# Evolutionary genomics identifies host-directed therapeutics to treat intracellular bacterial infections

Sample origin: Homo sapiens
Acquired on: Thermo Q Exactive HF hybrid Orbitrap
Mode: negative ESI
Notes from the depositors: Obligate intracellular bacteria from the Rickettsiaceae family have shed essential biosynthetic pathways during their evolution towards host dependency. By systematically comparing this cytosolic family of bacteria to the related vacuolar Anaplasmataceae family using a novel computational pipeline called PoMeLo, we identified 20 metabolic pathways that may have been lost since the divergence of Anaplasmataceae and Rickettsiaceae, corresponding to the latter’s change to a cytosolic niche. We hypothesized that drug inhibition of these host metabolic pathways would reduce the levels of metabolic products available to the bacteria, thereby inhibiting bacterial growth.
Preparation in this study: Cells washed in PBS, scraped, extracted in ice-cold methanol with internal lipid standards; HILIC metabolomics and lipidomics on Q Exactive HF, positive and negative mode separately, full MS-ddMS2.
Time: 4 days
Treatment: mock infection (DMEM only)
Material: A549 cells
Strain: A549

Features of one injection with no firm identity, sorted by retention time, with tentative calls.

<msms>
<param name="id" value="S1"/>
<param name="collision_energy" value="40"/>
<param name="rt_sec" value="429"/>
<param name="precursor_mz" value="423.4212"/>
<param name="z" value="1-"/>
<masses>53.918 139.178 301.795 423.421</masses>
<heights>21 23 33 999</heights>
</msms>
Ion formula probably C28H55O2-.

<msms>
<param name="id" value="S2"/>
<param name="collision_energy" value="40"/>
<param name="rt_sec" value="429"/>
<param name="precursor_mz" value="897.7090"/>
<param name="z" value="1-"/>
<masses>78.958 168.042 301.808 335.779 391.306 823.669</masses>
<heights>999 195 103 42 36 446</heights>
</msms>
Ion formula probably C51H98N2O8P-.

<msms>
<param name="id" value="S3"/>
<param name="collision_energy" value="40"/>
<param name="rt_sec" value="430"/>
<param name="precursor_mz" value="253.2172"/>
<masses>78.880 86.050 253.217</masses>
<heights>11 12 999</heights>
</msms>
Ion formula probably C16H29O2-. This scan alone may not settle the call.

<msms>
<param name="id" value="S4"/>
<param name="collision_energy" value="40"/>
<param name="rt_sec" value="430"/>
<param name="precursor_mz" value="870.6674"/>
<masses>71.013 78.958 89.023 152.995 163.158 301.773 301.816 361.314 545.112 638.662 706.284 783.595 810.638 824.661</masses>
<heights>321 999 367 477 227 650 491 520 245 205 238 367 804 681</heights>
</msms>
Ion formula probably C49H92NO11-. This scan alone may not settle the call. Some main peaks are unassigned, so the spectrum may be mixed.

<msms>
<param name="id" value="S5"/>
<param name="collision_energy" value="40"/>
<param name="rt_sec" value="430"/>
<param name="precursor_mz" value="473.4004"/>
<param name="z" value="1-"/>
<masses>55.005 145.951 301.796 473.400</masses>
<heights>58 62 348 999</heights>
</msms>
Ion formula probably C31H53O3-. This scan alone may not settle the call.

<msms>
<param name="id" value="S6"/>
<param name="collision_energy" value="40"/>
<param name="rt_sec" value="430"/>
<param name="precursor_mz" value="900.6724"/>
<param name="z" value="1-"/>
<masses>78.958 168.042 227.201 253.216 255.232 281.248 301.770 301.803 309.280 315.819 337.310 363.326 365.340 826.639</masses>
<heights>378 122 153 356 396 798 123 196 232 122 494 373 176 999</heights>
<annotation>"" "C4H11NO4P-" "C14H27O2-" "C16H29O2-" "C16H31O2-" "C18H33O2-" "" "" "C20H37O2-" "" "C22H41O2-" "C24H43O2-" "" ""</annotation>
</msms>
Composition C50H95NO10P-; not identified further.

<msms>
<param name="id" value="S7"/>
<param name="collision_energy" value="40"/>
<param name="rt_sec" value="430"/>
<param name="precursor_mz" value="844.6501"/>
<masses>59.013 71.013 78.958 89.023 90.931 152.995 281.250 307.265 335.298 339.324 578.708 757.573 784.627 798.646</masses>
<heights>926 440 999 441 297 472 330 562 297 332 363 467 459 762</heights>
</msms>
Ion formula probably C47H90NO11-. This scan alone may not settle the call.

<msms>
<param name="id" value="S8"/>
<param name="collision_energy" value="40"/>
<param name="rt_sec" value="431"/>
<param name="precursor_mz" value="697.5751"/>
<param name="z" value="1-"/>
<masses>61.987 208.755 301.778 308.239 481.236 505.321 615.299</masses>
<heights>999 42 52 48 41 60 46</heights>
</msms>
Reads as inorganic or metal-containing ion. This scan alone may not settle the call.

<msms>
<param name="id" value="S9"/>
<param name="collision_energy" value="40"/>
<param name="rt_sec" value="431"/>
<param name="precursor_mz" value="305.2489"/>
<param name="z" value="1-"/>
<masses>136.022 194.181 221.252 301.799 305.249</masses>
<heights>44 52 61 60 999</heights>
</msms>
Ion formula probably C20H33O2-. This scan alone may not settle the call.

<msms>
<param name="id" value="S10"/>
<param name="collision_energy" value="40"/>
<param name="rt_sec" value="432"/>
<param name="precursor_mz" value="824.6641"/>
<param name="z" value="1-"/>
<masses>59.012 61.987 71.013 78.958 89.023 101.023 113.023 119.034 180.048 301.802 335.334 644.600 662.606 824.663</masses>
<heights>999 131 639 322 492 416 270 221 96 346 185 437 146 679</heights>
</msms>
Composition C48H90NO9-; not identified further.

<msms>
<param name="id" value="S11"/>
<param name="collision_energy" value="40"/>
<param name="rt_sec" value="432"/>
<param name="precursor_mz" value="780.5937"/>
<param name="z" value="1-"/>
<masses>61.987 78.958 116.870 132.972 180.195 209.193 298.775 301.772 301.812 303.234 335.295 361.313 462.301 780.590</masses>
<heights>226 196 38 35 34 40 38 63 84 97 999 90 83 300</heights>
<annotation>"" "" "" "" "" "" "" "" "" "" "C22H39O2-" "" "" "precursor"</annotation>
</msms>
Ion formula probably C45H83NO7P-. This scan alone may not settle the call.

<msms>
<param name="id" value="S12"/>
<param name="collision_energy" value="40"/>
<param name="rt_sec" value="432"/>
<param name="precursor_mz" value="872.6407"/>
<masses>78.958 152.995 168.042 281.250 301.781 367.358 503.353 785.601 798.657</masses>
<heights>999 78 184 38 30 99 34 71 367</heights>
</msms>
Composition C48H91NO10P-; not identified further. The spectrum may be mixed.

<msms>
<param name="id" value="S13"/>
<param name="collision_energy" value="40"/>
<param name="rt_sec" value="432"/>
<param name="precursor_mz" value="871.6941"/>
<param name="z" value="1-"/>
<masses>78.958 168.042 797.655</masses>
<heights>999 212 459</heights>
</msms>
Likely formula C47H93N2O6P ([M+CH3COO]-, ion C49H96N2O8P-).

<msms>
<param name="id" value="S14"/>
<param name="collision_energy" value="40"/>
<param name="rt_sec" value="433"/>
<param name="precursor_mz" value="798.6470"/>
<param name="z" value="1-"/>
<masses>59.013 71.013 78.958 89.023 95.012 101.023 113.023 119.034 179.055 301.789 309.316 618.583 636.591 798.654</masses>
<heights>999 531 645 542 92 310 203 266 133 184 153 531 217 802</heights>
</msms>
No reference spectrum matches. No formula scored well. Mass differences fit C6H10O5 to 636.591, C6H12O6 to 618.583.

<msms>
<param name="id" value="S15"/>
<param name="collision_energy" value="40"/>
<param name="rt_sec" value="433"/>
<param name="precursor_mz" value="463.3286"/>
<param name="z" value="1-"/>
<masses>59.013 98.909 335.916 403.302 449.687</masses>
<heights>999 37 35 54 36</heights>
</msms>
Ion formula probably C24H47O8-.
